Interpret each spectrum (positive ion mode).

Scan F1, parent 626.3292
116.070  0.09 C5H10NO2+ / 155.080  0.02 / 178.062  0.02 / 183.148  0.53 C10H19N2O+ / 184.152  0.04 / 186.120  0.02 / 206.056  0.21 C9H8N3O3+ / 207.057  0.03 / 211.143  0.49 C11H19N2O2+ / 212.145  0.07 / 229.153  0.10 C11H21N2O3+ / 230.155  0.02 / 231.119  0.02 / 244.127  0.02 / 245.115  0.04 C11H13N6O+ / 273.133  1.00 / 274.135  0.16 / 301.129  0.58 / 302.132  0.09 / 302.164  0.02 / 326.205  0.09 C16H28N3O4+ / 327.212  0.02 / 398.181  0.14 C20H24N5O4+ / 399.184  0.04 / 541.008  0.03 / 623.031  0.17 / 624.037  0.05
Ion C31H44N7O7+, likely [M+H]+ of C31H43N7O7; structure open. Retention 392 s.

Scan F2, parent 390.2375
105.068  0.03 / 120.079  0.15 C8H10N+ / 130.062  0.04 / 132.079  0.35 / 133.082  0.03 / 143.084  0.02 / 159.103  0.02 / 171.116  0.03 / 174.125  0.05 / 188.142  1.00 C13H18N+ / 189.146  0.13 / 217.168  0.04 C14H21N2+ / 231.147  0.17 C14H19N2O+ / 232.152  0.03 / 245.163  0.17 C15H21N2O+ / 273.159  0.07 C16H21N2O2+ / 277.154  0.42 C15H21N2O3+ / 278.156  0.07 / 291.167  0.03 / 390.234  0.02 precursor
Best ion formula, uncertain: C21H32N3O4+. Retention 395 s.

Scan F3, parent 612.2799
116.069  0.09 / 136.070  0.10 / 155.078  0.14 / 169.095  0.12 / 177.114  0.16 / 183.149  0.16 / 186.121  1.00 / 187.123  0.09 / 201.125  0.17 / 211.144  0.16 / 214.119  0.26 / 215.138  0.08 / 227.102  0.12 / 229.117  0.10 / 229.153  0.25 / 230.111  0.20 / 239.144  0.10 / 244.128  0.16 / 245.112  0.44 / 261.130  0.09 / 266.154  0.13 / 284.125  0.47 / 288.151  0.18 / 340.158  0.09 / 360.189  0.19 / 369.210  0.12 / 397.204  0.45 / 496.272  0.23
By mass alone: 116.069 C5H10NO2+. No confident formula. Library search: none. Retention 396 s.

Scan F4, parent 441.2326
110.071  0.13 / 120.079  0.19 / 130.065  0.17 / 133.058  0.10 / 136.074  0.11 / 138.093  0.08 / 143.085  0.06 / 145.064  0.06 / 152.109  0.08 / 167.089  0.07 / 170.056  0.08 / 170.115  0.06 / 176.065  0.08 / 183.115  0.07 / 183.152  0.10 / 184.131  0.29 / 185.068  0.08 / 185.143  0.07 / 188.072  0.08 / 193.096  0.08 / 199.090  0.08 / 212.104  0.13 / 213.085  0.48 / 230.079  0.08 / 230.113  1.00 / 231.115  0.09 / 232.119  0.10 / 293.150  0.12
By mass alone: 143.085 C11H11+, 130.065 C9H8N+, 110.071 C5H8N3+. No confident formula. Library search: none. Retention 396 s.

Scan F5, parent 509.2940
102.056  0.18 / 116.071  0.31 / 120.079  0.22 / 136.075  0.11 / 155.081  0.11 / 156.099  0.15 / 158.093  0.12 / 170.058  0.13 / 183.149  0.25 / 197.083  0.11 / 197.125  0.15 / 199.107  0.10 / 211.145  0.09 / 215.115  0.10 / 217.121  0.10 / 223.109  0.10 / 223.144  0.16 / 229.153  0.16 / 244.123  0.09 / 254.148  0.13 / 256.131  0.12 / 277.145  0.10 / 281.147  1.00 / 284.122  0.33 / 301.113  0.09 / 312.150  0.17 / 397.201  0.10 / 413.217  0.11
By mass alone: 116.071 C5H10NO2+. No confident formula. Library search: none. Retention 399 s.

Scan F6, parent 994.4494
211.143  0.10 C11H19N2O2+ / 229.152  0.09 / 233.126  0.31 / 244.131  0.07 / 245.108  0.08 / 261.123  0.95 C14H17N2O3+ / 262.124  0.13 / 279.133  0.12 / 344.180  0.09 / 359.117  0.15 / 376.185  1.00 / 377.191  0.21 / 478.194  0.10 / 488.175  0.11 / 489.269  0.11 / 490.271  0.08 / 506.183  0.31 / 507.196  0.08 / 574.256  0.08 / 591.275  0.27 / 592.277  0.13 / 602.242  0.08 / 619.273  0.71 / 620.273  0.18 / 716.321  0.08 / 879.390  0.19 / 880.391  0.11 / 994.451  0.25 precursor
Best ion formula, uncertain: C47H64N9O15+. Retention 405 s.

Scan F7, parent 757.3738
171.076  0.04 C7H11N2O3+ / 197.129  0.03 / 199.106  0.15 C7H13N5O2+• / 211.139  0.03 / 215.135  0.04 / 217.130  0.04 / 226.122  0.04 / 227.102  0.47 / 228.109  0.06 C8H14N5O3+ / 229.116  0.16 C8H15N5O3+• / 229.156  0.11 / 230.114  0.09 C9H16N3O4+ / 244.128  0.07 C10H18N3O4+ / 245.117  0.10 C15H17O3+ / 247.127  0.08 C10H19N2O5+ / 261.125  0.03 / 267.133  0.46 C13H19N2O4+ / 268.135  0.12 / 274.095  0.03 / 286.172  0.04 / 326.173  0.07 / 327.173  0.03 / 344.131  0.03 / 344.179  1.00 C15H26N3O6+ / 345.181  0.20 / 346.187  0.06 / 365.221  0.03 / 414.206  0.04
Best ion formula, uncertain: C37H53N6O11+. Retention 406 s.

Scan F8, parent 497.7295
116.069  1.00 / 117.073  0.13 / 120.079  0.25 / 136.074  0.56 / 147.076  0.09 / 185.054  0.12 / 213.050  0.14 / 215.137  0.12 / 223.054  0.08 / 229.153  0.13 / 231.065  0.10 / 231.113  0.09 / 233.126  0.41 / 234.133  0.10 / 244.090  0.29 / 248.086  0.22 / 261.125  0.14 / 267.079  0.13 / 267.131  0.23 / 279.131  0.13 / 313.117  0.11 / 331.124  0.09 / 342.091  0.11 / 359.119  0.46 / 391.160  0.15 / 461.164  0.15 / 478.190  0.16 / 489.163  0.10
By mass alone: 147.076 C5H11N2O3+, 116.069 C5H10NO2+. No confident formula. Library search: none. Retention 406 s.

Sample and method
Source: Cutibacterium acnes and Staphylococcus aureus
Mass spectrometer: maXis
Study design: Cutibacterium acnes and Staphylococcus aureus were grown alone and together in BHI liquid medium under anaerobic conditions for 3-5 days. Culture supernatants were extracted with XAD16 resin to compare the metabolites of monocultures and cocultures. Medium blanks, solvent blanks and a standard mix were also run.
Sample metadata: material: culture supernatant XAD16 extract; method: C18 reversed phase, ESI positive, maXis Q-TOF; strain: KPA171202 and JE2; treatment: coculture; setting: anaerobic culture; medium: BHI liquid medium
Title: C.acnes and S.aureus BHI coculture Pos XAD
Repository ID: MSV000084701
